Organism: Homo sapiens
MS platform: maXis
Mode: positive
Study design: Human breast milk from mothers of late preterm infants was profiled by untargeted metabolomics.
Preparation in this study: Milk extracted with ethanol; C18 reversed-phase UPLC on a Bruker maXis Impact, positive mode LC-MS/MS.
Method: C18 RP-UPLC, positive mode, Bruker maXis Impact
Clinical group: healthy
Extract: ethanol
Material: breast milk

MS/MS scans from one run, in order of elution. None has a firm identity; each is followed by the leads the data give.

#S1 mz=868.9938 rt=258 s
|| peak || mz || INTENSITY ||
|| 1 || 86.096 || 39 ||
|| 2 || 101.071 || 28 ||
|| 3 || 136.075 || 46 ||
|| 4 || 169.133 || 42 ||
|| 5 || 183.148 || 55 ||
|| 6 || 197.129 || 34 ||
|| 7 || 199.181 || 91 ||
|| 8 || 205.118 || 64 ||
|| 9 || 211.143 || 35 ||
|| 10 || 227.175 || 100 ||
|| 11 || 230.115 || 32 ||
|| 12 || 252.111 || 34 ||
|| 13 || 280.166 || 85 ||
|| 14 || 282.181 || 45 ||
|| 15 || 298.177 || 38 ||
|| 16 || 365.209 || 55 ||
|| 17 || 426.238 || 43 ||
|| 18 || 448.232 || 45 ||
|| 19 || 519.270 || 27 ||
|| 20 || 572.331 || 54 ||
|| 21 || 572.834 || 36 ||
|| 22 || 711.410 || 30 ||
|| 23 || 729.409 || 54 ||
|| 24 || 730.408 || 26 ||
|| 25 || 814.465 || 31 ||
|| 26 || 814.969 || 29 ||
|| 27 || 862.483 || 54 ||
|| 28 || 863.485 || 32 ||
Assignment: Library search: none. No confident formula. Fragments with one fitting formula: 101.071 C4H9N2O+, 86.096 C5H12N+. Often a marker: 86.096 (leucine or isoleucine immonium); isomers are possible.

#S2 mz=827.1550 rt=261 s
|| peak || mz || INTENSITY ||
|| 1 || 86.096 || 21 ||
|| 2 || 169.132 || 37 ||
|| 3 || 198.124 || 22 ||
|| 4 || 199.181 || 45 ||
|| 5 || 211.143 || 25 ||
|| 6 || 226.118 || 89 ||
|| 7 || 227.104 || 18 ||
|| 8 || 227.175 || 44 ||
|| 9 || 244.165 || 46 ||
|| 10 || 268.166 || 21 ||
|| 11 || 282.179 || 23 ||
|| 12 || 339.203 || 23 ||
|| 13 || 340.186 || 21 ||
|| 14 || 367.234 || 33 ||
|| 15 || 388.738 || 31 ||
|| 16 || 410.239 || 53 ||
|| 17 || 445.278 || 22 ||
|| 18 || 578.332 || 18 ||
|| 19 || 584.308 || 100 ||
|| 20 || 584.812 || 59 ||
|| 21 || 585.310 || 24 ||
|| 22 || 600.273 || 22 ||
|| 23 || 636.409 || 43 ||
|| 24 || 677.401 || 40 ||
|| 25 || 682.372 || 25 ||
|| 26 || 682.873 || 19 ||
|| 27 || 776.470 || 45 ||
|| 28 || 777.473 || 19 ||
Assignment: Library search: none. No confident formula. Fragments with one fitting formula: 86.096 C5H12N+. Often a marker: 86.096 (leucine or isoleucine immonium); isomers are possible.

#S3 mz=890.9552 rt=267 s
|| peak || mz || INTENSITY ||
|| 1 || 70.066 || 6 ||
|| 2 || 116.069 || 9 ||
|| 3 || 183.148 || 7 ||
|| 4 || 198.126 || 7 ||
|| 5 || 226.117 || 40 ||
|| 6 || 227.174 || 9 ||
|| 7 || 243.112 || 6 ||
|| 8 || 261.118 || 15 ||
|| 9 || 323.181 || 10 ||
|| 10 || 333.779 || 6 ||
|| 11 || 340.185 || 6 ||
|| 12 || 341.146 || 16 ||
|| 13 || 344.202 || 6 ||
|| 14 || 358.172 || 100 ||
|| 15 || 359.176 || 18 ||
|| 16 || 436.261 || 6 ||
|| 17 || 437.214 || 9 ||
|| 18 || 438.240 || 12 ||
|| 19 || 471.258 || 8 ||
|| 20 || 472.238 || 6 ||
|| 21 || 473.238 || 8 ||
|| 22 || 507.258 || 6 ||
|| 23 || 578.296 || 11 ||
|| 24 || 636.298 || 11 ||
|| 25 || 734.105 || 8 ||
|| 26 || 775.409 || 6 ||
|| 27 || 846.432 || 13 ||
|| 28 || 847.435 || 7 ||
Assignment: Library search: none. No confident formula. Fragments with one fitting formula: 116.069 C5H10NO2+, 70.066 C4H8N+.

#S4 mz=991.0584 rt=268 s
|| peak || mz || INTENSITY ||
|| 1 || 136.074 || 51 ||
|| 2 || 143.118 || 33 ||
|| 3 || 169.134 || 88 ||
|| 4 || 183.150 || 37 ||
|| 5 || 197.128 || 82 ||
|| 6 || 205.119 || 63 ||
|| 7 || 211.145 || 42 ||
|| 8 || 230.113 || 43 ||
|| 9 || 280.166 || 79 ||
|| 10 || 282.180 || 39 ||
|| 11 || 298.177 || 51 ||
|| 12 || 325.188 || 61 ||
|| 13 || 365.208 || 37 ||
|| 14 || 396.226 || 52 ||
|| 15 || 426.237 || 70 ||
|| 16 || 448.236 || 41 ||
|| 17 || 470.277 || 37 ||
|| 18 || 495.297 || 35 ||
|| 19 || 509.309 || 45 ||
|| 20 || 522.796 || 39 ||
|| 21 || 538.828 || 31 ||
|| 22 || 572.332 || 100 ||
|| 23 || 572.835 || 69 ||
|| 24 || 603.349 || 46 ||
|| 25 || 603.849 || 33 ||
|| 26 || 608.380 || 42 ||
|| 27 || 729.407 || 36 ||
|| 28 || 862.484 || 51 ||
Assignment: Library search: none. No confident formula.

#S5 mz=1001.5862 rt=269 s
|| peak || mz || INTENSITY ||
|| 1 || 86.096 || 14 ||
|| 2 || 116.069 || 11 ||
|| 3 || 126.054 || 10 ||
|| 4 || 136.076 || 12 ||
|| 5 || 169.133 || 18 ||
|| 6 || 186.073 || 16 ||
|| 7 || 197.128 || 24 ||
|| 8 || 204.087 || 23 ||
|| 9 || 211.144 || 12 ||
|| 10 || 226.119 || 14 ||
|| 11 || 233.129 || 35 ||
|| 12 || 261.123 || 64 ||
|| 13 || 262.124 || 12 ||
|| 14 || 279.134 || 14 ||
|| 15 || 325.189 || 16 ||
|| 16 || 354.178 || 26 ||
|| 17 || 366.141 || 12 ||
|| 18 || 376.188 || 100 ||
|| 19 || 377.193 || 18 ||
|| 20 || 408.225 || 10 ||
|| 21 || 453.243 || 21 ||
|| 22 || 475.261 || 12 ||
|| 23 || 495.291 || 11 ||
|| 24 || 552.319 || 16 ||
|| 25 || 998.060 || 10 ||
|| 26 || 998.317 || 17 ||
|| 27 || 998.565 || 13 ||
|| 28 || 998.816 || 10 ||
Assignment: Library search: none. No confident formula. Fragments with one fitting formula: 116.069 C5H10NO2+, 86.096 C5H12N+.

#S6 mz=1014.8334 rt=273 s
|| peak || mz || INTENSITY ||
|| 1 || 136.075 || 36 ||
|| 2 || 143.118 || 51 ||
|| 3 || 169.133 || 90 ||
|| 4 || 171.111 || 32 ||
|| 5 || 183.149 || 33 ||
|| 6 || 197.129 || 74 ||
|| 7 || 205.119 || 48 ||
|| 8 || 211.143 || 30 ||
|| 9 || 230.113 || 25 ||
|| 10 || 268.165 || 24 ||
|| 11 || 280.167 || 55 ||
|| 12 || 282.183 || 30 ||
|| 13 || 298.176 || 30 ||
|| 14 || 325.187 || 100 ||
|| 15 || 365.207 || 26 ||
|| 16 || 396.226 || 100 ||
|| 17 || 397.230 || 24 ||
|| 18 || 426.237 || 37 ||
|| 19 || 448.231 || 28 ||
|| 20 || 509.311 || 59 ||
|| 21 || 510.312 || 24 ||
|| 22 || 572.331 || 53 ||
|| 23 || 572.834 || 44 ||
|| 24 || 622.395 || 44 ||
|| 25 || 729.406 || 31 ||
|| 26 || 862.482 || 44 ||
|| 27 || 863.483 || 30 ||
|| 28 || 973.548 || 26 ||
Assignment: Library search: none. No confident formula.

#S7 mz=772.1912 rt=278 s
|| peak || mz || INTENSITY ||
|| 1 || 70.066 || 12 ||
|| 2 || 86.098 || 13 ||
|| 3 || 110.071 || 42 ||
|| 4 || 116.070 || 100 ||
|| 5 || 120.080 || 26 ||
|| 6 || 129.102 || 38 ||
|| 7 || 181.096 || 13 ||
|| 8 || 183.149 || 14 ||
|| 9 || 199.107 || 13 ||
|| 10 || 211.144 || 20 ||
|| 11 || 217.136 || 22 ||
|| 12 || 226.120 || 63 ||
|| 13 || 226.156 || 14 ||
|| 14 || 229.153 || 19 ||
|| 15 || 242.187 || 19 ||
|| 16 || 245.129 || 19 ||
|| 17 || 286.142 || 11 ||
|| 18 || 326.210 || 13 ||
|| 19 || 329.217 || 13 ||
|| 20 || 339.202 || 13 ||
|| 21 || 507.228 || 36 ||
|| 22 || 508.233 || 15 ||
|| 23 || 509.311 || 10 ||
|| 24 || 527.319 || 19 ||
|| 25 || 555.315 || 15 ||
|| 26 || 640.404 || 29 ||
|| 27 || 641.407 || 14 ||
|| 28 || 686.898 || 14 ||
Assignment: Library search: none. No confident formula. Fragments with one fitting formula: 116.070 C5H10NO2+, 86.098 C5H12N+, 70.066 C4H8N+.

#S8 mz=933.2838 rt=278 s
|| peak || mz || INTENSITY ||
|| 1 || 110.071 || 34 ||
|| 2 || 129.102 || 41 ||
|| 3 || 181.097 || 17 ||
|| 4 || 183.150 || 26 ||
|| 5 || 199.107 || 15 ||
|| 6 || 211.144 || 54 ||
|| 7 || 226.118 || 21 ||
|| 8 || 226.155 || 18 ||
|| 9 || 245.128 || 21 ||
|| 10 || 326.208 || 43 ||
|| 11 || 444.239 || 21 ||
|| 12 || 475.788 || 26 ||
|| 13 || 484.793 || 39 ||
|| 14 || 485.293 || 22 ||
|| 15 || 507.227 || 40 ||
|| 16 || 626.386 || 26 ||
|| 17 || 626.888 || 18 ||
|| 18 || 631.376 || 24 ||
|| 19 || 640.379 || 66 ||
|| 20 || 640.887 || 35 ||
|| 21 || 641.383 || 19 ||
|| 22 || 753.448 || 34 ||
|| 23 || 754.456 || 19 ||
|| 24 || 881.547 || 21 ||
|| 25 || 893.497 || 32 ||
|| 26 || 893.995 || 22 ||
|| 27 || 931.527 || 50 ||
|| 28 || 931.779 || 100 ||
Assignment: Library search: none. No confident formula.

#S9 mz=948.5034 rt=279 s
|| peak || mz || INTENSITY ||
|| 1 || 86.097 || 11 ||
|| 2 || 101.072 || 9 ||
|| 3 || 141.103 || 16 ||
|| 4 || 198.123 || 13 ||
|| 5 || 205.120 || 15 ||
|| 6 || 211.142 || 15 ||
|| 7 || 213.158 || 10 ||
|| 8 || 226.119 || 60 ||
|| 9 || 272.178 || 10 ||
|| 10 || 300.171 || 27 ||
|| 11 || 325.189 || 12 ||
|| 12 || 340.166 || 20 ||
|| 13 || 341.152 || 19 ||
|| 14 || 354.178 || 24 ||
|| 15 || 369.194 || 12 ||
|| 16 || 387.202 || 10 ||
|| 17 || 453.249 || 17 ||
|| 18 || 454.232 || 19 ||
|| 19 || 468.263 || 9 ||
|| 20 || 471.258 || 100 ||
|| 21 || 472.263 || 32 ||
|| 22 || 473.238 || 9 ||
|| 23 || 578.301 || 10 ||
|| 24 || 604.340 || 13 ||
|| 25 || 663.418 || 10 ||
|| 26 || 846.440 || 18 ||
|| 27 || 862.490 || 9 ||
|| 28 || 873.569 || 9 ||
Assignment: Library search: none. No confident formula. Fragments with one fitting formula: 101.072 C4H9N2O+, 86.097 C5H12N+.

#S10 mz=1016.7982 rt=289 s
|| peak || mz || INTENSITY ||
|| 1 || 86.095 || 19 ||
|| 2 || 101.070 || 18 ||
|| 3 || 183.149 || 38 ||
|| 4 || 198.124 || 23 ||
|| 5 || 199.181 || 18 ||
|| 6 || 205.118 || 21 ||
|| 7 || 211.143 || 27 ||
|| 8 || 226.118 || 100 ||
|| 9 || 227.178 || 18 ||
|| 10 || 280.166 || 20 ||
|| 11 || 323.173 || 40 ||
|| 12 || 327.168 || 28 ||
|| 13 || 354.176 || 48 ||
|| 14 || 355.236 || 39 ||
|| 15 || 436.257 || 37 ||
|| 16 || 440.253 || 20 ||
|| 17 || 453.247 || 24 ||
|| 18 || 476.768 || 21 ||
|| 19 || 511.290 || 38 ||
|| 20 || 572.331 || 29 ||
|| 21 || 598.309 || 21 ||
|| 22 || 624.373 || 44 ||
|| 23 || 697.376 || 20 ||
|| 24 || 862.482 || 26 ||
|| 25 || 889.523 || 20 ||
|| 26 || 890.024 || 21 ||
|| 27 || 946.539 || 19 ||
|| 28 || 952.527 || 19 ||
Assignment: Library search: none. No confident formula. Fragments with one fitting formula: 101.070 C4H9N2O+, 86.095 C5H12N+. Often a marker: 86.095 (leucine or isoleucine immonium); isomers are possible.

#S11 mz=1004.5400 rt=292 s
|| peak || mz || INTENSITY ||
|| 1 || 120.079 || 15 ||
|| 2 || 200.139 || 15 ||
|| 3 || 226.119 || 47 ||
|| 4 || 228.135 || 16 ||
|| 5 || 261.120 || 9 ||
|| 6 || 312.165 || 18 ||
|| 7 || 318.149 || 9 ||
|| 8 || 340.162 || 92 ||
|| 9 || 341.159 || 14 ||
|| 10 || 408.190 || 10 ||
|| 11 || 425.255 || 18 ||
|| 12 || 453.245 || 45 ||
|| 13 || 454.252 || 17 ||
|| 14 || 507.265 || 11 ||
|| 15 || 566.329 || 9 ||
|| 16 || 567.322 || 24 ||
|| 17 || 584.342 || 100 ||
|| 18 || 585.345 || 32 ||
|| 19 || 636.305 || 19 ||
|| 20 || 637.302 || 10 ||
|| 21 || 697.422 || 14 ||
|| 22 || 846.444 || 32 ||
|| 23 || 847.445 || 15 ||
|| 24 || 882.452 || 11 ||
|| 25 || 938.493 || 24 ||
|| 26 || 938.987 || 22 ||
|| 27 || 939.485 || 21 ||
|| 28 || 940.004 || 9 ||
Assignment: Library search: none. No confident formula.

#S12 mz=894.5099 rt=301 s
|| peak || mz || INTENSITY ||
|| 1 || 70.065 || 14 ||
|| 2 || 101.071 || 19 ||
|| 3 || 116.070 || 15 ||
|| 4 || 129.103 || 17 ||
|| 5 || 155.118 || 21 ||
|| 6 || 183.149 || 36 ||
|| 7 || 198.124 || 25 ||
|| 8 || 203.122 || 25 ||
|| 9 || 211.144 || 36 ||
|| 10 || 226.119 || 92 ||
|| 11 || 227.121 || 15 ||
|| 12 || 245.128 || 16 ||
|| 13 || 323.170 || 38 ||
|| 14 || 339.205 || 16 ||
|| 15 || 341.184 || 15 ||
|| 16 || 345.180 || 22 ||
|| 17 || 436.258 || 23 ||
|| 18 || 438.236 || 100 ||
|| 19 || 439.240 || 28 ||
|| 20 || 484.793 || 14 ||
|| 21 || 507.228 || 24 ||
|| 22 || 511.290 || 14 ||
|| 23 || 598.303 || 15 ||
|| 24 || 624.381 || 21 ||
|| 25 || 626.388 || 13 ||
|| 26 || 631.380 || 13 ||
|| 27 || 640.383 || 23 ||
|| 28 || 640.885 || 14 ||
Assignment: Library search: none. No confident formula. Fragments with one fitting formula: 116.070 C5H10NO2+, 101.071 C4H9N2O+, 70.065 C4H8N+.

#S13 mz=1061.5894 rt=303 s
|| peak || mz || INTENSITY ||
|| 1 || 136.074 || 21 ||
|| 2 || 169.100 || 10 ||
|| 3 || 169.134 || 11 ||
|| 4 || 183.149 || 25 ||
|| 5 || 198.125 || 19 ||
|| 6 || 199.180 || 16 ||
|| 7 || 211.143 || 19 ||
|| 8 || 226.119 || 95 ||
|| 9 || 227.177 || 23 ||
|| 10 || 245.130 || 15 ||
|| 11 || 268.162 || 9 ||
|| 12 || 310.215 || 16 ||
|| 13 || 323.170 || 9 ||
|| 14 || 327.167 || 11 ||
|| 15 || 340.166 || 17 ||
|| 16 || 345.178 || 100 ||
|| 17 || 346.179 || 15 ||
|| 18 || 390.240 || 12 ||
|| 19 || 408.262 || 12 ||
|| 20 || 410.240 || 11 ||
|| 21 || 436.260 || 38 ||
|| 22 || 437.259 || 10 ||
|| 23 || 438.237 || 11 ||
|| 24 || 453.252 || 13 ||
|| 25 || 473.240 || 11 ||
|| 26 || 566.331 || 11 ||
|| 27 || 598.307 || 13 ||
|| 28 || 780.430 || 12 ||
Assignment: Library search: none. No confident formula.

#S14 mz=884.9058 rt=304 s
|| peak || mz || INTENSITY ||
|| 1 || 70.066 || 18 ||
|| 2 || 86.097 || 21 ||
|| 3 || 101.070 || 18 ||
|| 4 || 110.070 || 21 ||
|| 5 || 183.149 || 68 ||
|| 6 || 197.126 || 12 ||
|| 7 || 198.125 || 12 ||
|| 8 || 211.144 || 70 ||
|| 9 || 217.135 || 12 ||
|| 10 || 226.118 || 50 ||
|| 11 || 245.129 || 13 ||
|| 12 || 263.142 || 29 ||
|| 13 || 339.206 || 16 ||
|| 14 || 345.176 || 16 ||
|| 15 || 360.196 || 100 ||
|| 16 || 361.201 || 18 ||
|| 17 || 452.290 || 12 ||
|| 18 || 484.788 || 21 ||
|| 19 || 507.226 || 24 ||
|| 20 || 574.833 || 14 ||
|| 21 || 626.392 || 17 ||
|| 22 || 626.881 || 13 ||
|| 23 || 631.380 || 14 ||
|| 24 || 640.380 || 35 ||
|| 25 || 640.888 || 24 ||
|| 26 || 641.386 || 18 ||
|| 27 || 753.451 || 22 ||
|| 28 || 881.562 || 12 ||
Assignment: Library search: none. No confident formula. Fragments with one fitting formula: 101.070 C4H9N2O+, 86.097 C5H12N+, 70.066 C4H8N+. Often a marker: 86.097 (leucine or isoleucine immonium), 70.066 (proline immonium); isomers are possible.

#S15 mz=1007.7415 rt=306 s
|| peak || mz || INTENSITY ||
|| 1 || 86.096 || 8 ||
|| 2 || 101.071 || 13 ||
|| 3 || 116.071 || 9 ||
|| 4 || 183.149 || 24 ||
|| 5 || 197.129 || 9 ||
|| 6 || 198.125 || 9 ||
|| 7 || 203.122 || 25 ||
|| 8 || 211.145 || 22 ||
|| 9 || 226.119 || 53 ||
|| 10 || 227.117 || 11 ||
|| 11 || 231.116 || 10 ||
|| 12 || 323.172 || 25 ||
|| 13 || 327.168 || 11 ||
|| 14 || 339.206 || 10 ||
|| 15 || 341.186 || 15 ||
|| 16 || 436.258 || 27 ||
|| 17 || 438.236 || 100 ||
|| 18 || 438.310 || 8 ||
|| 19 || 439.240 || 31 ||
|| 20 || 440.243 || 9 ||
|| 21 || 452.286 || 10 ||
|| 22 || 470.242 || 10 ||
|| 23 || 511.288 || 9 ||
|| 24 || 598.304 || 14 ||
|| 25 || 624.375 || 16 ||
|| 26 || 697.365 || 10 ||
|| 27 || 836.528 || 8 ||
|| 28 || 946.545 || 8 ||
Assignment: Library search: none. No confident formula. Fragments with one fitting formula: 116.071 C5H10NO2+, 101.071 C4H9N2O+, 86.096 C5H12N+.
